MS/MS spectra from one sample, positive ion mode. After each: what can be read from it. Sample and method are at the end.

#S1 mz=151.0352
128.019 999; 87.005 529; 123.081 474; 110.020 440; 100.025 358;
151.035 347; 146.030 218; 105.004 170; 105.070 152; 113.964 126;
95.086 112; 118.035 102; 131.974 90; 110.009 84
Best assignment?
Likely magnesium adduct ion: MgC5H7N2O2+. This scan alone may not settle the call. Confidence 0.77. tR 6.1 min.

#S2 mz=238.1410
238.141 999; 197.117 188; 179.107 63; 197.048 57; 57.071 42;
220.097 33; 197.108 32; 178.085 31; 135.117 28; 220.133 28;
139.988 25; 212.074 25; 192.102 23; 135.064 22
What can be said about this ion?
Ion formula probably C11H21NNaO3+. Another ion of the same compound would help confirm this. Confidence 0.72. tR 6.1 min.
Assigned peaks: 238.141 = C11H21NNaO3+ precursor; 197.117 = C11H17O3+ loss of H4NNa; 179.107 = C11H15O2+ loss of H6NNaO; 135.117 = C10H15+; 57.071 = C4H9+

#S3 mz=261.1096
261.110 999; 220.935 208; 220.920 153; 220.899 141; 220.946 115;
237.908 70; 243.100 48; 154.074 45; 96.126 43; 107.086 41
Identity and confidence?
The ion is C13H18NaO4+. Another ion of the same compound would help confirm this. tR 6.3 min.

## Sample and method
Source given for the study: environmental samples
Material: algae extract
Extract: PPL solid-phase extraction
Method: laboratory 8
Project: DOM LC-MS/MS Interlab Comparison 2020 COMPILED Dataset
